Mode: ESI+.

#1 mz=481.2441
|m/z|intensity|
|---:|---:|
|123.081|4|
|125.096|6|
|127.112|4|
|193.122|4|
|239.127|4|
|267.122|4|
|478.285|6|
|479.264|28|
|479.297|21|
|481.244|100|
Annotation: Ion formula probably C25H37O9+. This ion alone may not settle the call. Retention 352 s.

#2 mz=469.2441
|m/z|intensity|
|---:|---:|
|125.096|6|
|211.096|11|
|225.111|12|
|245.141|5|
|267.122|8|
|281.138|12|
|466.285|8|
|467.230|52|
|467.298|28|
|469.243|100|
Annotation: Composition C22H38NaO9+; not identified further. Retention 337 s.

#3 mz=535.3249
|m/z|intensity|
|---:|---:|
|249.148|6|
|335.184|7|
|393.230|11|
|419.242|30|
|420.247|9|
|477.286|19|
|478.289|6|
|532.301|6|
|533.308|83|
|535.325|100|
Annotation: Ranked ion formulas (unconfirmed): C25H47N2O10+ (score 0.46, explains 93%); C28H48NaO8+ (score 0.27, explains 100%). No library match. Retention 347 s.

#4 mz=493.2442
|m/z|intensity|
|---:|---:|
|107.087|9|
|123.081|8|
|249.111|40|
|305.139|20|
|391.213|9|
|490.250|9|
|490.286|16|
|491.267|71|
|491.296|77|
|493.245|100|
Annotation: Composition C24H38NaO9+; not identified further. This ion alone may not settle the call. Retention 351 s.

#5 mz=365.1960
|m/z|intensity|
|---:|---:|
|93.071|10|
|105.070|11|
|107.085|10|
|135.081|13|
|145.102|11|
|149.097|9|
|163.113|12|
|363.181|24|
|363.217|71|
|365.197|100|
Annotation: Fragments with one fitting formula: 145.102 C11H13+, 93.071 C7H9+. Formula: undetermined. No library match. Retention 356 s.

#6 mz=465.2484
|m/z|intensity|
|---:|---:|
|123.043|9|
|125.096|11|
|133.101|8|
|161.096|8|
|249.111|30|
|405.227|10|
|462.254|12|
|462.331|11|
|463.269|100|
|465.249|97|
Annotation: Mass differences fit C2H4O2 to 405.227. Formula: undetermined. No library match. Retention 341 s.

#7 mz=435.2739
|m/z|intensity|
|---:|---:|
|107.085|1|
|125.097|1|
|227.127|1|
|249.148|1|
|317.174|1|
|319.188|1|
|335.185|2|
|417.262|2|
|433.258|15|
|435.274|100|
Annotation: Mass differences fit H2O to 417.262. Ranked ion formulas (unconfirmed): C23H40NaO6+ (score 0.65, explains 100%); C20H39N2O8+ (score 0.26, explains 95%). The first would be C23H40O6 as [M+Na]+. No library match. Retention 347 s.

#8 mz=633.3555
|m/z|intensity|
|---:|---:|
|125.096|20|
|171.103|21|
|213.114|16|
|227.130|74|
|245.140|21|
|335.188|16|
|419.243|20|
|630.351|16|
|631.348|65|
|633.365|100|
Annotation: Formula: undetermined. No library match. Retention 362 s.

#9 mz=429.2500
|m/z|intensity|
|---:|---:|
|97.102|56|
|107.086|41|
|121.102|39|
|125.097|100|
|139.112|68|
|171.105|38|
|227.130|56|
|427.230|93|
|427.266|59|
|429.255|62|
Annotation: Fragments with one fitting formula: 121.102 C9H13+, 97.102 C7H13+. Formula: undetermined. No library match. Retention 337 s.

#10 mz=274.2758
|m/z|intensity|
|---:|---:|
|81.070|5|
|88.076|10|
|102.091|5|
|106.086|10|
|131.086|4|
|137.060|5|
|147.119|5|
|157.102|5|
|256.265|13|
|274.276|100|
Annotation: Mass differences fit H2O to 256.265. Ion formula probably C16H36NO2+. Retention 351 s.

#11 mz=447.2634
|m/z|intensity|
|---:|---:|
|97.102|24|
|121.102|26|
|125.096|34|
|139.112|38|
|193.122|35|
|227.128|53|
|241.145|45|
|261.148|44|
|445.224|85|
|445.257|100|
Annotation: Ion formula probably C22H39O9+. Retention 344 s.

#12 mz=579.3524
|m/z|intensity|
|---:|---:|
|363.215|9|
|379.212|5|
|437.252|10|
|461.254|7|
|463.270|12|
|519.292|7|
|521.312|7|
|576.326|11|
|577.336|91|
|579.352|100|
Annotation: Ranked ion formulas (unconfirmed): C27H51N2O11+ (score 0.22, explains 96%). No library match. Retention 343 s.

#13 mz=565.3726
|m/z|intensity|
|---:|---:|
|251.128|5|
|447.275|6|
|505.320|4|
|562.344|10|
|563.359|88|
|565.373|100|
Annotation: Ranked ion formulas (unconfirmed): C31H53N2O5S+ (score 0.13, explains 97%). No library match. Retention 349 s.

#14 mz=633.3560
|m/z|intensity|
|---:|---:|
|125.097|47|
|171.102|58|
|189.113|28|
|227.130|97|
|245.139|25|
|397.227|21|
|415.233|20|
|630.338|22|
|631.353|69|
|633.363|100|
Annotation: Formula: undetermined. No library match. Retention 370 s.

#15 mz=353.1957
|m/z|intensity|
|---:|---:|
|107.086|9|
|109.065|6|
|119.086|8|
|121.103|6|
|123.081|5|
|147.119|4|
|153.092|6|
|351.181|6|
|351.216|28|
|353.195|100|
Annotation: Fragments with one fitting formula: 147.119 C11H15+. Formula: undetermined. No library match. Retention 351 s.

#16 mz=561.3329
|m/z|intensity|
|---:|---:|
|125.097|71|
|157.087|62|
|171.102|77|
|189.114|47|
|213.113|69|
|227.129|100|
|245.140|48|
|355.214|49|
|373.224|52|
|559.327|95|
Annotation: Formula: undetermined. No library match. Retention 365 s.

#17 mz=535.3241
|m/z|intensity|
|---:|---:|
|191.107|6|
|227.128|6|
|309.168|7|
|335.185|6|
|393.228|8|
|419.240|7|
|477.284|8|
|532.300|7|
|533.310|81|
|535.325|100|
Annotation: Ranked ion formulas (unconfirmed): C25H47N2O10+ (score 0.27, explains 96%); C28H48NaO8+ (score 0.22, explains 100%). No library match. Retention 342 s.

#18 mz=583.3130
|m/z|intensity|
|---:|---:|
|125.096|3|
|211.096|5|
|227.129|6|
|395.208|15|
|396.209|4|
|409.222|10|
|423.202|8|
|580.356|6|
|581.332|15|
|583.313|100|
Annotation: Ion formula probably C28H48NaO11+. This ion alone may not settle the call. Retention 366 s.

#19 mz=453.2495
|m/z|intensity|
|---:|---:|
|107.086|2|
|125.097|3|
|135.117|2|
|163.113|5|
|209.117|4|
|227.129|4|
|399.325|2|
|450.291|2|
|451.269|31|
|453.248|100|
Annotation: Ion formula probably C24H37O8+. This ion alone may not settle the call. Retention 353 s.

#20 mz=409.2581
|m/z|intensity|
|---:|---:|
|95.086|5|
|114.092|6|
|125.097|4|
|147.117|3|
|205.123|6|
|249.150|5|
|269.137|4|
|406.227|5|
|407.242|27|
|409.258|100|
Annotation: Fragments with one fitting formula: 95.086 C7H11+. Formula: undetermined. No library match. Retention 364 s.

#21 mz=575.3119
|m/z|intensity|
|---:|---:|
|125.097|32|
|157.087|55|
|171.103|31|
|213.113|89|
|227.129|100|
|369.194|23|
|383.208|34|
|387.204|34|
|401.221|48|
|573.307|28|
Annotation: Ion formula probably C28H47O12+. Retention 360 s.

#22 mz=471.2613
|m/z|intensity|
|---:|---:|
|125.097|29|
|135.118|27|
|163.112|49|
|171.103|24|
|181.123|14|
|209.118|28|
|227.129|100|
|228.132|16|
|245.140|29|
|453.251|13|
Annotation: Mass differences fit H2O to 453.251. Ion C24H39O9+, likely [M+H]+ of C24H38O9; structure open. Retention 354 s.

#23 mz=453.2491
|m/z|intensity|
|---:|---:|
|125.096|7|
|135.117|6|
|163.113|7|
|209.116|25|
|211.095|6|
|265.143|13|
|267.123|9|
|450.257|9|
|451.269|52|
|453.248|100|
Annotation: Ion formula probably C24H37O8+. This ion alone may not settle the call. Retention 349 s.

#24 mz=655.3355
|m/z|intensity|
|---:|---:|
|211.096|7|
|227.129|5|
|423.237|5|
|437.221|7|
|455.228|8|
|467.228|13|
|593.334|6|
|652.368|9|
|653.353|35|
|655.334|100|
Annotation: Ion formula probably C31H52NaO13+. Retention 369 s.

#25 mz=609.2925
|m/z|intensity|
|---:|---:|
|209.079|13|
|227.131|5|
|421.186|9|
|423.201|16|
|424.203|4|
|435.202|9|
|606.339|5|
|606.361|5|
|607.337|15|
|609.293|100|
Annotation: Formula: undetermined. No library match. Retention 363 s.

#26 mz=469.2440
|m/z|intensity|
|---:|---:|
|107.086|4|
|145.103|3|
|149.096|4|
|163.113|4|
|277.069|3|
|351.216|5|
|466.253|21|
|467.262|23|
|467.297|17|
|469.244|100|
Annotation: Composition C22H38NaO9+; not identified further. A better scan would help confirm this. Retention 343 s.

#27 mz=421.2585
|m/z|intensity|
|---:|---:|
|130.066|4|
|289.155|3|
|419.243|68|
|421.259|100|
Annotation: Ion C22H38NaO6+, likely [M+Na]+ of C22H38O6; structure open. Retention 360 s.

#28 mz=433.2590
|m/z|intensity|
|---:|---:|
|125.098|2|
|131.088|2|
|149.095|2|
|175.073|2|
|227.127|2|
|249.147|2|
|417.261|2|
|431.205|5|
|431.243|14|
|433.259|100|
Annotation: Ion formula probably C23H38NaO6+. A better scan would help confirm this. Retention 358 s.

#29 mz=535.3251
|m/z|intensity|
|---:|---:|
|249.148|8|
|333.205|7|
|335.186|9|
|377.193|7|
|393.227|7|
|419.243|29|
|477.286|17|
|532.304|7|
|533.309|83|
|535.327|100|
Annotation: Ranked ion formulas (unconfirmed): C25H47N2O10+ (score 0.14, explains 92%). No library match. Retention 345 s.

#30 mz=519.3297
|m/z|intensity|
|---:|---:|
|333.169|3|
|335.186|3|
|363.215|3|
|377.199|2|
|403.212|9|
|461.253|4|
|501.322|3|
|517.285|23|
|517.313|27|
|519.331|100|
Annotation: Formula: undetermined. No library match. Retention 356 s.

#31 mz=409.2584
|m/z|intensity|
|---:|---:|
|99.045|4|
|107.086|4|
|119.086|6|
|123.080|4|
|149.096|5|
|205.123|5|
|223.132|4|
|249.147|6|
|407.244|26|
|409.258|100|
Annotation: Fragments with one fitting formula: 119.086 C9H11+, 107.086 C8H11+. Ranked ion formulas (unconfirmed): C18H37N2O8+ (score 0.17, explains 92%); C21H38NaO6+ (score 0.10, explains 92%). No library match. Retention 365 s.

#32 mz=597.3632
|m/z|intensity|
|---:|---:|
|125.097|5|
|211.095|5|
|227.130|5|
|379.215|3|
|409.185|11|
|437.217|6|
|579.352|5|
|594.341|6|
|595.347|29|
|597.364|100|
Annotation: Mass differences fit H2O to 579.352. Ion formula probably C33H49N4O6+. A better scan would help confirm this. Retention 363 s.
Candidates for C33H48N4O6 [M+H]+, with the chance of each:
Stercobilinogen, CCC1C(=O)NC(Cc2[nH]c(Cc3[nH]c(CC4NC(=O)C(C)C4CC)c(C)c3CCC(=O)O)c(CCC(=O)O)c2C)C1C, p=0.38
something else, p=0.62

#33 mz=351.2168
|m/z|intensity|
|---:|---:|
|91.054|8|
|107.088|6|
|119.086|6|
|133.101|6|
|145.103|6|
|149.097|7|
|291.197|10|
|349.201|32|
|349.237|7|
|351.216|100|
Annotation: Ion formula probably C20H31O5+. Retention 363 s.

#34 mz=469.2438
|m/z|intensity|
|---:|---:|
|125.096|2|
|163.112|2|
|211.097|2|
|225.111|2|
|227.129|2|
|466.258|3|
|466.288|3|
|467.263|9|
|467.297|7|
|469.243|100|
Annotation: Composition C22H38NaO9+; not identified further. A better scan would help confirm this. Retention 342 s.

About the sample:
Organism or sample type: Homo sapiens
Acquired on: maXis
Preparation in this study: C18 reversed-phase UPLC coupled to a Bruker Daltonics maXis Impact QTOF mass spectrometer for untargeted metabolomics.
Method: C18 RP-UPLC, Bruker maXis Impact
Project: ONR Fecal match - ONR Plasma match
Repository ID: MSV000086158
